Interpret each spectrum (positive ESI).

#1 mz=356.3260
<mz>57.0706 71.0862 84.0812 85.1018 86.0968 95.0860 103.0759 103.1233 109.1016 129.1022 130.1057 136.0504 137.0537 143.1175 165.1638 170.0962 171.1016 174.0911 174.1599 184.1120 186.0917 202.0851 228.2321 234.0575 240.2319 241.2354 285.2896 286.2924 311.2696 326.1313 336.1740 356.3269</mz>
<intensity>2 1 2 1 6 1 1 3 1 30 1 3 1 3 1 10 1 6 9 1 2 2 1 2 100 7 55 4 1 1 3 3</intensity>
<ion>"" "" "" "" "C5H12N+" "" "" "" "" "C6H13N2O+" "" "" "" "" "" "" "" "" "C8H20N3O+" "" "" "" "" "" "C15H30NO+" "" "" "" "" "" "" "C20H42N3O2+ precursor"</ion>
Result: Tentative composition C20H42N3O2+. Retention time: 21.7 min.

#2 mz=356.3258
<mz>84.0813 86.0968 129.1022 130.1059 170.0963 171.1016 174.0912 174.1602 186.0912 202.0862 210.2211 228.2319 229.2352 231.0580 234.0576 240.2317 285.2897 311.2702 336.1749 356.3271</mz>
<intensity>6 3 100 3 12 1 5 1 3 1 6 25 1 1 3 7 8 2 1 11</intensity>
<ion>"C5H10N+" "" "C6H13N2O+" "" "" "" "" "" "" "" "C14H28N+" "C14H30NO+" "" "" "" "" "C17H37N2O+ (loss of C3H5NO)" "" "" "C20H42N3O2+ precursor"</ion>
Result: Tentative composition C20H42N3O2+. Retention time: 22.4 min.

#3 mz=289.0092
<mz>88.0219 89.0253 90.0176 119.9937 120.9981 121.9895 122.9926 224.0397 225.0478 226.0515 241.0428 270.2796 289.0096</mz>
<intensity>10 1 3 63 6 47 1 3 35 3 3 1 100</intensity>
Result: Tentative composition C13H9N2O2S2+. Retention time: 22.3 min.

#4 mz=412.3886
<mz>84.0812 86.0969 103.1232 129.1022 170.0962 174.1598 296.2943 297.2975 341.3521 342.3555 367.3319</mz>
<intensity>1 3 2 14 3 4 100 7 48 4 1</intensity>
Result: Tentative composition C24H50N3O2+. Retention time: 21.9 min.

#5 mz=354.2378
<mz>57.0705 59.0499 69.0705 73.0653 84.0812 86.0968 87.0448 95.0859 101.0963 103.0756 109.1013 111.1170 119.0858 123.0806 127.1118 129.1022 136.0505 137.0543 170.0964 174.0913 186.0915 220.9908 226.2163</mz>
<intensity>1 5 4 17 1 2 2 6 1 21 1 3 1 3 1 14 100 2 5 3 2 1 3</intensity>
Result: Small ions: 136.0505 C6H6N3O+, 129.1022 C6H13N2O+, 103.0756 C5H11O2+, 95.0859 C7H11+, 73.0653 C4H9O+. No formula scored well. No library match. Retention time: 21.7 min.

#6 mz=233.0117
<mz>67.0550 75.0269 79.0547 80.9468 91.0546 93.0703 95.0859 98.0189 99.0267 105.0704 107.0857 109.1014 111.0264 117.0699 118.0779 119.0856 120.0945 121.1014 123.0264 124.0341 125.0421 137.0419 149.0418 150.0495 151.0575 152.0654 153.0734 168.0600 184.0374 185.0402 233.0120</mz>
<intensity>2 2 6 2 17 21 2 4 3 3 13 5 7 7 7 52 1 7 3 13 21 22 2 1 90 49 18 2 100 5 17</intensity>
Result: Small ions: 93.0703 C7H9+, 91.0546 C7H7+, 79.0547 C6H7+. Possible markers: 91.0546 (benzyl or tropylium). No formula scored well. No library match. Retention time: 21.7 min.

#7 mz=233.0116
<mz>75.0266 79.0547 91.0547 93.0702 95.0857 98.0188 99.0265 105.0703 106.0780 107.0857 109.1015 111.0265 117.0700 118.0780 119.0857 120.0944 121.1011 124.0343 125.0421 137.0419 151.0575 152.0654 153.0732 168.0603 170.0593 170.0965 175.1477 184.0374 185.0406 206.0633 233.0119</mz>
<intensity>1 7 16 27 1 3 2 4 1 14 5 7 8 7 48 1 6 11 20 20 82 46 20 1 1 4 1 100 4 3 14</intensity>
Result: Small ions: 93.0702 C7H9+, 91.0547 C7H7+, 79.0547 C6H7+. Possible markers: 91.0547 (benzyl or tropylium). No formula scored well. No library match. Retention time: 22.1 min.

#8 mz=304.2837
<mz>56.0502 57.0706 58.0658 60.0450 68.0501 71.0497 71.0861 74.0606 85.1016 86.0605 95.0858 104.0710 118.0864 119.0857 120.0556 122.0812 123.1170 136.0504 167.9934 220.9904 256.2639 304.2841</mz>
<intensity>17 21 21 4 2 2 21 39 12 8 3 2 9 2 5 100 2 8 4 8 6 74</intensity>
<ion>"C3H6N+" "C4H9+" "C3H8N+" "" "" "" "C5H11+" "C3H8NO+" "C6H13+" "C4H8NO+" "" "" "C5H12NO2+" "" "" "C4H12NO3+" "" "" "" "" "C16H34NO+ (loss of CH4O2)" "C17H38NO3+ precursor"</ion>
Result: Tentatively N,N-bis(2-hydroxyethyl)tridecan-1-amine oxide, CCCCCCCCCCCCC[N+]([O-])(CCO)CCO or a related isomer (C17H37NO3, [M+H]+). Retention time: 21.6 min.
Candidates for C17H37NO3 [M+H]+, with the chance of each: 38% N,N-bis(2-hydroxyethyl)tridecan-1-amine oxide, CCCCCCCCCCCCC[N+]([O-])(CCO)CCO | 3% CCCCCCCCCCCC(C)[N+]([O-])(CCO)CCO (in silico) | 59% something else

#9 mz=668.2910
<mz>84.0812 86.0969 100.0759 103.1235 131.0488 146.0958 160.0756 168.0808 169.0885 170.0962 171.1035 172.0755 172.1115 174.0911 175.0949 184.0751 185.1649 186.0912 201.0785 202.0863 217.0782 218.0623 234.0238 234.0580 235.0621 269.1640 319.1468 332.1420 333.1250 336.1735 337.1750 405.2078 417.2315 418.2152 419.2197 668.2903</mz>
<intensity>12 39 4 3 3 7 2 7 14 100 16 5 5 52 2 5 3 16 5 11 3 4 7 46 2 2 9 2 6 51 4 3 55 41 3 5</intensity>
<ion>"C5H10N+" "C5H12N+" "" "" "" "C10H12N+" "" "" "C12H11N+•" "C12H12N+" "" "C11H10NO+" "C12H14N+" "C11H12NO+" "" "C4H14N3O3S+" "" "C12H12NO+" "" "C12H12NO2+" "" "" "" "C12H12NO2S+" "" "" "" "" "C20H17N2O3+" "C22H24O3+•" "" "" "C22H33N4O2S+" "C14H36N5O5S2+" "" "C34H46N5O5S2+ precursor"</ion>
Result: Ion C34H46N5O5S2+, likely [M+H]+ of C34H45N5O5S2; structure open. Retention time: 22.4 min.
Candidates for C34H45N5O5S2 [M+H]+, with the chance of each: 21% CN(C)c1cccc2c(S(=O)(=O)NCCCCCNC(=O)CCCCNS(=O)(=O)c3cccc4c(N(C)C)cccc34)cccc12 (in silico) | 79% something else

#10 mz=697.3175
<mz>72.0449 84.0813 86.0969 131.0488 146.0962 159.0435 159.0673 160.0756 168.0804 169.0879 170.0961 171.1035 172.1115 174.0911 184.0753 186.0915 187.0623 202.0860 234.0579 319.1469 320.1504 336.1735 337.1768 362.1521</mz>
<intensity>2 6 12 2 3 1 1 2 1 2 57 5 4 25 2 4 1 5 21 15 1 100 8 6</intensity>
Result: Small ions: 86.0969 C5H12N+, 84.0813 C5H10N+. No formula scored well. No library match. Retention time: 22.5 min.

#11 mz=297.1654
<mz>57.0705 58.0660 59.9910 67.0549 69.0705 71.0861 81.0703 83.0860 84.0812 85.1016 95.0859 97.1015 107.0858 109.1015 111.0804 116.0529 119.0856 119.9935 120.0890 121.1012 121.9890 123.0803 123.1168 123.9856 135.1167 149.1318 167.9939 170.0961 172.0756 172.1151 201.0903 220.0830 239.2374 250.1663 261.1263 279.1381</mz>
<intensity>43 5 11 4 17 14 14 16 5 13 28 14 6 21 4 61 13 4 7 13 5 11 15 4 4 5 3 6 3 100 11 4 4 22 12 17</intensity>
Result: Small ions: 123.1168 C9H15+, 121.1012 C9H13+, 119.0856 C9H11+, 109.1015 C8H13+, 107.0858 C8H11+, 97.1015 C7H13+, 95.0859 C7H11+, 85.1016 C6H13+, 83.0860 C6H11+, 81.0703 C6H9+, 71.0861 C5H11+, 69.0705 C5H9+, 57.0705 C4H9+. No formula scored well. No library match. Retention time: 22.3 min.

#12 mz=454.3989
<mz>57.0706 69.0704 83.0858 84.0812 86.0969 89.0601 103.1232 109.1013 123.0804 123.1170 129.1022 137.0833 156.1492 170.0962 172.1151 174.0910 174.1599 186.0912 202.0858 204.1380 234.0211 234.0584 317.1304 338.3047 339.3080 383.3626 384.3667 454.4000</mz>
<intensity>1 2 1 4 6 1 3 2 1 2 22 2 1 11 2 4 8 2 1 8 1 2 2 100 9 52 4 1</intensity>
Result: Small ions: 174.1599 C8H20N3O+, 129.1022 C6H13N2O+, 86.0969 C5H12N+. No formula scored well. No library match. Retention time: 21.3 min.

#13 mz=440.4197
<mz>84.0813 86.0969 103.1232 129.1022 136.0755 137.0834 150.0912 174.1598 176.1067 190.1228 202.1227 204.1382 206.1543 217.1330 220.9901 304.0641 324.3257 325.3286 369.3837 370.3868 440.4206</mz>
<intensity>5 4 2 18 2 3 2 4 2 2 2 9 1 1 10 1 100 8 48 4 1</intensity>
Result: Tentative formulas, best first: C26H54N3O2+ 0.51. If right, neutral C26H53N3O2, [M+H]+. Under C26H54N3O2+: peaks explained: 369.3837 C23H49N2O+, 324.3257 C21H42NO+, 204.1382 C13H18NO+, 129.1022 C6H13N2O+, 84.0813 C5H10N+. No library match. Retention time: 21.3 min.

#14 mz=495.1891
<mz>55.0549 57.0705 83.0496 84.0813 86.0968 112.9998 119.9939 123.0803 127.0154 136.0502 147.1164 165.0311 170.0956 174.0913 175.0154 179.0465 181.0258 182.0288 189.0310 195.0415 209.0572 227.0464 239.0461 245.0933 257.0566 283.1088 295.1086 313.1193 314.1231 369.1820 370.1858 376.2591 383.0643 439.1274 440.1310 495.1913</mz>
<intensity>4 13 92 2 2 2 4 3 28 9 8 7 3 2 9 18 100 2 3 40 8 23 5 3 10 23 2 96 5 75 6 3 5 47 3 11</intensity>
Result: Small ions: 83.0496 C5H7O+, 57.0705 C4H9+. No formula scored well. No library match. Retention time: 21.5 min.

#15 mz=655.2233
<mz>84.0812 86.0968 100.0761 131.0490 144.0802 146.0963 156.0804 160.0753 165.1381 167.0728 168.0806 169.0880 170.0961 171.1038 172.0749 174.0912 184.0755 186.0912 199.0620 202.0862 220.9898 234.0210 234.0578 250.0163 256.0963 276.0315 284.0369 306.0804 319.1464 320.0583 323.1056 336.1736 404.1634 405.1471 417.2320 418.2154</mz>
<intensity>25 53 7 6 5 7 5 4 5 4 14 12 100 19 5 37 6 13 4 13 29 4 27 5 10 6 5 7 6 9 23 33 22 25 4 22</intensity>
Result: Small ions: 146.0963 C10H12N+, 131.0490 C9H7O+, 100.0761 C5H10NO+, 86.0968 C5H12N+, 84.0812 C5H10N+. Possible markers: 84.0812 (lysine or pipecolate immonium). No formula scored well. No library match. Retention time: 22.2 min.

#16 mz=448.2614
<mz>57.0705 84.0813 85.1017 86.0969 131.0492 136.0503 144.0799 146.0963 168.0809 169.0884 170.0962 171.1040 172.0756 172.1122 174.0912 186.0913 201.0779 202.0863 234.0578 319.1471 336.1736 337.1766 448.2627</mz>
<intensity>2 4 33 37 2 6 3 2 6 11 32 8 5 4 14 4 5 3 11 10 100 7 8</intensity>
<ion>"" "C5H10N+" "C6H13+" "C5H12N+" "" "C6H6N3O+" "" "" "" "C12H11N+•" "C12H12N+" "" "C11H10NO+" "C12H14N+" "C11H12NO+" "C12H12NO+" "" "" "" "C17H23N2O2S+" "C17H26N3O2S+" "" "C24H38N3O3S+ precursor"</ion>
Result: Ion C24H38N3O3S+, likely [M+H]+ of C24H37N3O3S; structure open. Likely class: Naphthalenes. Retention time: 21.7 min.
Candidates for C24H37N3O3S [M+H]+, with the chance of each: 10% CCC(C)C(C)C(=O)NCCCCCNS(=O)(=O)c1cccc2c(N(C)C)cccc12 (in silico) | 90% something else

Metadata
Source given for the study: environmental samples
Sample metadata: method: carboxylic derivatization
Project: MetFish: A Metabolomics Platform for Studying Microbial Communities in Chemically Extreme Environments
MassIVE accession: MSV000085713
